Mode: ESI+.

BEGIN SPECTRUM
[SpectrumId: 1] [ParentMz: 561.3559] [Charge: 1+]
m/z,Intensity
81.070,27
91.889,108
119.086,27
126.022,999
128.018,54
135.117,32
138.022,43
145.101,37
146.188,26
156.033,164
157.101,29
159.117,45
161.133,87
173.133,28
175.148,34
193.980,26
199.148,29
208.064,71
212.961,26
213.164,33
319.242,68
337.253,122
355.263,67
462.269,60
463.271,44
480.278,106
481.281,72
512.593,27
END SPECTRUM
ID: C28H53N2O7S+; most likely C28H49NO7S as [M+NH4]+. No structure assigned. Likely class: Steroids and steroid derivatives. This scan alone may not settle the call. RT = 193 s.
Structure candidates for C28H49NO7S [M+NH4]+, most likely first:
CCC1C(O)C2C3CCC(C(C)CCC(=O)NCCS(=O)(=O)O)C3(C)CC(O)C2C2(C)CCC(O)CC12 (0.15)
CCOC1CC2CC(O)CCC2(C)C2CC(O)C3(C)C(C(C)CCC(=O)NCCS(=O)(=O)O)CCC3C12 (in silico) (0.04)
CCOC1CCC2(C)C(C1)CC(O)C1C2CC(O)C2(C)C(C(C)CCC(=O)NCCS(=O)(=O)O)CCC12 (in silico) (0.04)
not listed (0.77)
Fragment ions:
480.278 = C26H42NO5S+ (loss of C2H11NO2)
463.271 = C23H43O7S+ (loss of C5H10N2)
462.269 = C26H40NO4S+ (loss of C2H13NO3)
337.253 = C16H37N2O3S+
319.242 = C16H35N2O2S+
208.064 = C7H14NO4S+
161.133 = C12H17+
159.117 = C12H15+
156.033 = C3H10NO4S+
138.022 = C3H8NO3S+
126.022 = C2H8NO3S+

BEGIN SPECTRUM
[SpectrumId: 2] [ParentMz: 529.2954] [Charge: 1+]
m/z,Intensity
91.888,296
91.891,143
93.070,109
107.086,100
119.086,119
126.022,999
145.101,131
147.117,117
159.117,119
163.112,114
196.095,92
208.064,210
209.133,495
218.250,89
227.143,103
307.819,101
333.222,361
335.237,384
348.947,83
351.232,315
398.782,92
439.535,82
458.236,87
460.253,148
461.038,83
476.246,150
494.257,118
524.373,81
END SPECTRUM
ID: Tentative composition C26H45N2O7S+. Likely class: Steroids and steroid derivatives. RT = 194 s.
Fragment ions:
494.257 = C26H40NO6S+ (loss of H2O + NH3)
476.246 = C26H38NO5S+ (loss of 2 H2O + NH3)
458.236 = C26H36NO4S+ (loss of H9NO3)
227.143 = C16H19O+
208.064 = C7H14NO4S+
163.112 = C11H15O+
159.117 = C12H15+
147.117 = C11H15+
145.101 = C11H13+
126.022 = C2H8NO3S+
119.086 = C9H11+
107.086 = C8H11+
93.070 = C7H9+

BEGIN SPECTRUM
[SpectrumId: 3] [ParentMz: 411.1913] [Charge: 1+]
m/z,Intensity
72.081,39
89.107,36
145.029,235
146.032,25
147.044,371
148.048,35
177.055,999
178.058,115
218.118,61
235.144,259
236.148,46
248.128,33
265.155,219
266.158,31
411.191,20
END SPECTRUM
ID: Likely COc1cc(C=CC(=O)NCCCCNC(=O)C=Cc2ccc(O)cc2)ccc1O (C23H26N2O5, [M+H]+). Likely class: Cinnamic acids and derivatives. RT = 202 s.
Structure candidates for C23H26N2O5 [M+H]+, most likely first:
COc1cc(C=CC(=O)NCCCCNC(=O)C=Cc2ccc(O)cc2)ccc1O (0.72)
Coumaroyl feruloylputrescine, COc1cc(C=CC(=O)N(CCCCN)C(=O)C=Cc2ccc(O)cc2)ccc1O (0.04)
not listed (0.24)
Fragment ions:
411.191 = C23H27N2O5+ precursor
265.155 = C14H21N2O3+ (loss of C9H6O2)
235.144 = C13H19N2O2+ (loss of C10H8O3)
218.118 = C13H16NO2+ (loss of C10H11NO3)
177.055 = C10H9O3+ feruloyl acylium
147.044 = C9H7O2+ coumaroyl acylium
145.029 = C9H5O2+

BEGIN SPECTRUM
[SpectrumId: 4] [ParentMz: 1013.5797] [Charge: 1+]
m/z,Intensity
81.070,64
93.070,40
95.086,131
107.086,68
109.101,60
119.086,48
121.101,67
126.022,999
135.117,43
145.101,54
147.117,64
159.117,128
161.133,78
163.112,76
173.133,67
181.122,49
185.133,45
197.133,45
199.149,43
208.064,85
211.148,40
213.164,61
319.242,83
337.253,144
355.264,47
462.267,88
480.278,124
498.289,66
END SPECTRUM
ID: Tentative composition C52H89N2O13S2+. This ion alone may not settle the call. RT = 202 s.
Fragment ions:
355.264 = C24H35O2+
213.164 = C16H21+
211.148 = C16H19+
208.064 = C7H14NO4S+
199.149 = C15H19+
197.133 = C15H17+
185.133 = C14H17+
181.122 = C11H17O2+
173.133 = C13H17+
163.112 = C11H15O+
161.133 = C12H17+
159.117 = C12H15+
147.117 = C11H15+
145.101 = C11H13+
135.117 = C10H15+
126.022 = C2H8NO3S+
121.101 = C9H13+
119.086 = C9H11+
109.101 = C8H13+
107.086 = C8H11+
95.086 = C7H11+
81.070 = C6H9+

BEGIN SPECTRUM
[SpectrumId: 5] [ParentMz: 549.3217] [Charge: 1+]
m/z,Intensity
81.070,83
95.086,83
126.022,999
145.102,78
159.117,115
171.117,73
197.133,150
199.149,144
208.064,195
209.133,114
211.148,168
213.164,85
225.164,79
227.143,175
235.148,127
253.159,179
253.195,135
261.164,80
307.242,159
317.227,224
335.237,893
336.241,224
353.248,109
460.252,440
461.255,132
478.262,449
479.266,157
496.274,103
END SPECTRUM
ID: Tentative composition C26H49N2O8S+. Likely class: Steroids and steroid derivatives. This scan alone may not settle the call. RT = 202 s.
Fragment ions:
496.274 = C26H42NO6S+ (loss of 2 H2O + NH3)
478.262 = C26H40NO5S+ (loss of H9NO3)
460.252 = C26H38NO4S+ (loss of H11NO4)
317.227 = C16H33N2O2S+
253.195 = C19H25+
227.143 = C16H19O+
225.164 = C17H21+
213.164 = C16H21+
211.148 = C16H19+
208.064 = C7H14NO4S+
199.149 = C15H19+
197.133 = C15H17+
171.117 = C13H15+
159.117 = C12H15+
145.102 = C11H13+
126.022 = C2H8NO3S+
95.086 = C7H11+
81.070 = C6H9+

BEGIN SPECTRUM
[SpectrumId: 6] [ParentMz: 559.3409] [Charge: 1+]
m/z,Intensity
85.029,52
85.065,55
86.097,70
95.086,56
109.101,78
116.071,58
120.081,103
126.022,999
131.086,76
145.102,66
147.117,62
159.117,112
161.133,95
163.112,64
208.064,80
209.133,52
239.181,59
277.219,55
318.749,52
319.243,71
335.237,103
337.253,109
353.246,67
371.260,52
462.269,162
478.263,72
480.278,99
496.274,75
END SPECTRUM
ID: C28H51N2O7S+; most likely C28H47NO7S as [M+NH4]+. No structure assigned. Likely class: Steroids and steroid derivatives. RT = 205 s.
Structure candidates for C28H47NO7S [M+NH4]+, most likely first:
CC(=O)OC1CCC2(C)C(C1)CC(O)C1C2CCC2(C)C(C(C)CCC(=O)NCCS(=O)(=O)O)CCC12 (0.39)
CC(CCC(=O)NCCS(=O)(=O)O)C1CCC23C(C)OC4CC5CC(O)CCC5(C)C(CC(O)C12C)C43 (0.04)
not listed (0.57)
Fragment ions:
496.274 = C26H42NO6S+ (loss of C2H9NO)
480.278 = C26H42NO5S+ (loss of C2H9NO2)
478.263 = C26H40NO5S+ (loss of C2H11NO2)
462.269 = C26H40NO4S+ (loss of C2H11NO3)
371.260 = C21H39O3S+ (loss of C7H12N2O4)
353.246 = C16H37N2O4S+
337.253 = C16H37N2O3S+
335.237 = C16H35N2O3S+
319.243 = C16H35N2O2S+
239.181 = C18H23+
208.064 = C7H14NO4S+
163.112 = C11H15O+
161.133 = C12H17+
159.117 = C12H15+
147.117 = C11H15+
145.102 = C11H13+
131.086 = C10H11+
126.022 = C2H8NO3S+
120.081 = C8H10N+
116.071 = C5H10NO2+
109.101 = C8H13+
95.086 = C7H11+
86.097 = C5H12N+
85.065 = C5H9O+
85.029 = C4H5O2+

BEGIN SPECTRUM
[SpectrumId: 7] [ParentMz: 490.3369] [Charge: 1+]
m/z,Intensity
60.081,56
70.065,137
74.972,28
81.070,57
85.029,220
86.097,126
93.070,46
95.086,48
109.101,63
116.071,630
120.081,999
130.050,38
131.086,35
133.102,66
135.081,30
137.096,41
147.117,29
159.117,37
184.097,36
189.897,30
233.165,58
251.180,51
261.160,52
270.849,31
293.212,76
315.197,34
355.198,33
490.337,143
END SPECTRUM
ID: A weak lead: CAR 18:1;O4, C25H47NO8, [M+H]+. This scan alone may not settle the call. RT = 205 s.
Fragment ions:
490.337 = C25H48NO8+ precursor
251.180 = C19H23+
137.096 = C9H13O+
133.102 = C10H13+
120.081 = C8H10N+
116.071 = C5H10NO2+
109.101 = C8H13+
95.086 = C7H11+
93.070 = C7H9+
86.097 = C5H12N+
85.029 = C4H5O2+
81.070 = C6H9+
70.065 = C4H8N+
60.081 = C3H10N+

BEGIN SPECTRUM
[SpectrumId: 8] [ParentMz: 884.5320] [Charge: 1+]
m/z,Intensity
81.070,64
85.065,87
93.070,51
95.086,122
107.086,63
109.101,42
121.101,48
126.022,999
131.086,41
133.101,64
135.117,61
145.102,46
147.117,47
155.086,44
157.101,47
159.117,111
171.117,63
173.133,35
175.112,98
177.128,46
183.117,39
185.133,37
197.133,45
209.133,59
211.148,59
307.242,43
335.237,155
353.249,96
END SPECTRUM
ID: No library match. Formula: undetermined. Low-mass fragments fit 171.117 C13H15+, 159.117 C12H15+, 135.117 C10H15+, 133.101 C10H13+, 107.086 C8H11+, 95.086 C7H11+, 93.070 C7H9+, 81.070 C6H9+. RT = 208 s

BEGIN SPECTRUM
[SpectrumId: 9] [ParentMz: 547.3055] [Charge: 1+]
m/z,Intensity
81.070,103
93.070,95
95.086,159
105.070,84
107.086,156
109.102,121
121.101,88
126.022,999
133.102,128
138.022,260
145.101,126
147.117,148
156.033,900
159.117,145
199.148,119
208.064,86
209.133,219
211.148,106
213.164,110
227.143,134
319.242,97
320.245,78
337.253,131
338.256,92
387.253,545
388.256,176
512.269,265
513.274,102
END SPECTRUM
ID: Tentative composition C26H47N2O8S+. RT = 208 s.
Fragment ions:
512.269 = C26H42NO7S+ (loss of H2O + NH3)
387.253 = C24H35O4+ (loss of C2H12N2O4S)
320.245 = C16H34NO5+
227.143 = C16H19O+
213.164 = C16H21+
211.148 = C16H19+
208.064 = C7H14NO4S+
199.148 = C15H19+
159.117 = C12H15+
156.033 = C3H10NO4S+
147.117 = C11H15+
145.101 = C11H13+
138.022 = C3H8NO3S+
133.102 = C10H13+
126.022 = C2H8NO3S+
121.101 = C9H13+
109.102 = C8H13+
107.086 = C8H11+
105.070 = C8H9+
95.086 = C7H11+
93.070 = C7H9+
81.070 = C6H9+

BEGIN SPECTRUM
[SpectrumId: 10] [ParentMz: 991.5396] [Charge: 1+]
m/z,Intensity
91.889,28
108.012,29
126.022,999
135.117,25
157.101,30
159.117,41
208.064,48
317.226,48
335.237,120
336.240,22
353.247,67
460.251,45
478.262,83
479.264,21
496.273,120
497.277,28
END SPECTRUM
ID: Tentative composition C52H83N2O12S2+. RT = 208 s.
Fragment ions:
208.064 = C7H14NO4S+
159.117 = C12H15+
126.022 = C2H8NO3S+

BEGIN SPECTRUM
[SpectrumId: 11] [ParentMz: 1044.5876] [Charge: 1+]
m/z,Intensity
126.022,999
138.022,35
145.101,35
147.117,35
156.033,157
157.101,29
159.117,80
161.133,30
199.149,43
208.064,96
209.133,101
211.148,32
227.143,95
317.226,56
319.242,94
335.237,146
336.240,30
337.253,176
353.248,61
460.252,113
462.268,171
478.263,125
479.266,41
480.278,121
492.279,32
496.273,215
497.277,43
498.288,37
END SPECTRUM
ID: C52H90N3O14S2+; most likely C26H43NO7S as [2M+NH4]+. No structure assigned. Likely class: Steroids and steroid derivatives. This ion alone may not settle the call. RT = 209 s.
Fragment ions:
227.143 = C16H19O+
208.064 = C7H14NO4S+
199.149 = C15H19+
159.117 = C12H15+
156.033 = C3H10NO4S+
126.022 = C2H8NO3S+

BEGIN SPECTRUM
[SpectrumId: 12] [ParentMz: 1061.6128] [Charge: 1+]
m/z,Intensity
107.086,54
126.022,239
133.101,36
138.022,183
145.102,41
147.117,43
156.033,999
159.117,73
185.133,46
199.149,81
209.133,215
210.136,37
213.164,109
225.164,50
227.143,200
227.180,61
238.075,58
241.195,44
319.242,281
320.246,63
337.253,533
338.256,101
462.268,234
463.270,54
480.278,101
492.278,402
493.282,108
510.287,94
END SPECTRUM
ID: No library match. Formula: undetermined. Low-mass fragments fit 159.117 C12H15+, 107.086 C8H11+. RT = 209 s

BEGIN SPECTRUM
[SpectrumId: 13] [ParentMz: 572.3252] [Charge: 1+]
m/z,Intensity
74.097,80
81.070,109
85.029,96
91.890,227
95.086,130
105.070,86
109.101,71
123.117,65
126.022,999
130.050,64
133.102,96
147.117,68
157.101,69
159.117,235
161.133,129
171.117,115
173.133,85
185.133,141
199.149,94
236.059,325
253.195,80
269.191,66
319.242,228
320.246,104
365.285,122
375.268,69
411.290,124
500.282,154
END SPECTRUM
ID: C29H50NO8S+; most likely C29H49NO8S as [M+H]+. No structure assigned. Likely class: Steroids and steroid derivatives. RT = 210 s.
Fragment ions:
500.282 = C29H42NO4S+ (loss of H8O4)
411.290 = C27H39O3+ (loss of C2H11NO5S)
375.268 = C27H35O+ (loss of C2H15NO7S)
365.285 = C26H37O+
269.191 = C19H25O+
253.195 = C19H25+
236.059 = C8H14NO5S+
199.149 = C15H19+
185.133 = C14H17+
173.133 = C13H17+
171.117 = C13H15+
161.133 = C12H17+
159.117 = C12H15+
157.101 = C12H13+
147.117 = C11H15+
133.102 = C10H13+
130.050 = C5H8NO3+
126.022 = C2H8NO3S+
123.117 = C9H15+
109.101 = C8H13+
105.070 = C8H9+
95.086 = C7H11+
85.029 = C4H5O2+
81.070 = C6H9+
74.097 = C4H12N+

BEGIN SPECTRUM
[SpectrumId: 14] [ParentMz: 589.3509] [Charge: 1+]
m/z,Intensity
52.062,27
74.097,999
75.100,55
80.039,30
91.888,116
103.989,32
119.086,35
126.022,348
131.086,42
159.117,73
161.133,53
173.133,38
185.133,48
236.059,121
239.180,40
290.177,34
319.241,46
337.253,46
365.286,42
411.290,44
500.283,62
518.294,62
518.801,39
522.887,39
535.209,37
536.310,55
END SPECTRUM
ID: Tentative composition C29H53N2O8S+. RT = 211 s.
Fragment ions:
518.294 = C29H44NO5S+ (loss of H9NO3)
500.283 = C29H42NO4S+ (loss of H11NO4)
337.253 = C16H37N2O3S+
236.059 = C8H14NO5S+
185.133 = C14H17+
161.133 = C12H17+
159.117 = C12H15+
131.086 = C10H11+
126.022 = C2H8NO3S+
74.097 = C4H12N+

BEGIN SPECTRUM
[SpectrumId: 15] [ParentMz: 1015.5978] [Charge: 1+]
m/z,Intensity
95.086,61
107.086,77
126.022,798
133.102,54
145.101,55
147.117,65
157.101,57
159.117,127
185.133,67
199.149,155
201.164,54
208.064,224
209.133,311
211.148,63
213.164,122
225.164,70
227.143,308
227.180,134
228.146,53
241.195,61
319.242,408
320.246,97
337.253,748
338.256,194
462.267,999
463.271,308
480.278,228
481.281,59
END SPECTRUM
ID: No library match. Formula: undetermined. Low-mass fragments fit 159.117 C12H15+, 157.101 C12H13+, 147.117 C11H15+, 145.101 C11H13+, 133.102 C10H13+, 107.086 C8H11+, 95.086 C7H11+. RT = 211 s

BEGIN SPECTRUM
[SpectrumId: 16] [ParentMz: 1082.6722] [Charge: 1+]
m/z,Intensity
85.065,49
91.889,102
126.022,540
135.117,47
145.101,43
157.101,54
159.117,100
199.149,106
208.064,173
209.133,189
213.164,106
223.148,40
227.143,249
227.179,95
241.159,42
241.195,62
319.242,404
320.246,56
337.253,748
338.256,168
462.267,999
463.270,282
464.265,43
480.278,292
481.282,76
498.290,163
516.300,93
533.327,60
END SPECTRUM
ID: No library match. Formula: undetermined. Low-mass fragments fit 159.117 C12H15+, 157.101 C12H13+. RT = 212 s

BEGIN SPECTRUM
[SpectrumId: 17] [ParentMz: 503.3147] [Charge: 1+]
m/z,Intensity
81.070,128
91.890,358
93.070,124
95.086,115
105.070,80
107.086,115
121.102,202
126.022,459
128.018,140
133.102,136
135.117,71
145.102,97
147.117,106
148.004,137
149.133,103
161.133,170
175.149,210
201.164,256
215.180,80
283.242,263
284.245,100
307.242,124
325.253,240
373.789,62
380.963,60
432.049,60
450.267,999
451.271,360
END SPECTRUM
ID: [M+NH4]+ of C25H43NO6S; best candidate, uncertain: CC(CC(=O)NCCS(=O)(=O)O)C1CCC2C3C(O)CC4CC(O)CCC4(C)C3CCC12C. Likely class: Steroids and steroid derivatives. RT = 213 s.
Structure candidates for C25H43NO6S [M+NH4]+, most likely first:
CC(CC(=O)NCCS(=O)(=O)O)C1CCC2C3C(O)CC4CC(O)CCC4(C)C3CCC12C (0.57)
CC(CC(=O)NCCS(=O)(=O)O)C1CCC2C1C(C)CC1C2C(O)CC2CC(O)CCC21C (0.08)
not listed (0.35)
Fragment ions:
450.267 = C25H40NO4S+ (loss of 2 H2O + NH3)
325.253 = C23H33O+ (loss of C2H14N2O5S)
215.180 = C16H23+
201.164 = C15H21+
175.149 = C13H19+
161.133 = C12H17+
149.133 = C11H17+
147.117 = C11H15+
145.102 = C11H13+
135.117 = C10H15+
133.102 = C10H13+
126.022 = C2H8NO3S+
121.102 = C9H13+
107.086 = C8H11+
105.070 = C8H9+
95.086 = C7H11+
93.070 = C7H9+
81.070 = C6H9+

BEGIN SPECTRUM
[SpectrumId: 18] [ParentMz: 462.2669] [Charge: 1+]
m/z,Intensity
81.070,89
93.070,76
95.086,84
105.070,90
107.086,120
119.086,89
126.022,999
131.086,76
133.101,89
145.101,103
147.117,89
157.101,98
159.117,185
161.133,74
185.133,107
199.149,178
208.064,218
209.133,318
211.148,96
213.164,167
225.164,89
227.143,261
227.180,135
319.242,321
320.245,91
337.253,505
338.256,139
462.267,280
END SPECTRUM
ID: Tentative composition C26H40NO4S+. RT = 213 s.
Fragment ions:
462.267 = C26H40NO4S+ precursor
337.253 = C24H33O+ (loss of C2H7NO3S)
319.242 = C24H31+ (loss of C2H9NO4S)
227.180 = C17H23+
227.143 = C16H19O+
225.164 = C17H21+
213.164 = C16H21+
211.148 = C16H19+
209.133 = C16H17+
208.064 = C7H14NO4S+
199.149 = C15H19+
185.133 = C14H17+
161.133 = C12H17+
159.117 = C12H15+
157.101 = C12H13+
147.117 = C11H15+
145.101 = C11H13+
133.101 = C10H13+
131.086 = C10H11+
126.022 = C2H8NO3S+
119.086 = C9H11+
107.086 = C8H11+
105.070 = C8H9+
95.086 = C7H11+
93.070 = C7H9+
81.070 = C6H9+

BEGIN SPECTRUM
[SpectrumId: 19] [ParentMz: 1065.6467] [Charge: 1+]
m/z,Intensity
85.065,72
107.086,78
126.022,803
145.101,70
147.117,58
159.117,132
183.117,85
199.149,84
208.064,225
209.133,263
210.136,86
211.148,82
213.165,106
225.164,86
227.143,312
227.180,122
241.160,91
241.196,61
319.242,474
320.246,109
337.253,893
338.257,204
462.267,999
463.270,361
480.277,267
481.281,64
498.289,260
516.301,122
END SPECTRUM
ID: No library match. Formula: undetermined. Low-mass fragments fit 159.117 C12H15+, 147.117 C11H15+, 145.101 C11H13+, 107.086 C8H11+. RT = 213 s

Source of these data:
Source: Mus musculus
MS platform: Q Exactive
Study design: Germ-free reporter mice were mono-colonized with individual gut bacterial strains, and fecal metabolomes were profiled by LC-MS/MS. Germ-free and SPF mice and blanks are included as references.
Material: feces
Treatment: mono-colonized with Paraprevotella xylaniphila
Title: Mono-Colonized GF Reporter Mice
MassIVE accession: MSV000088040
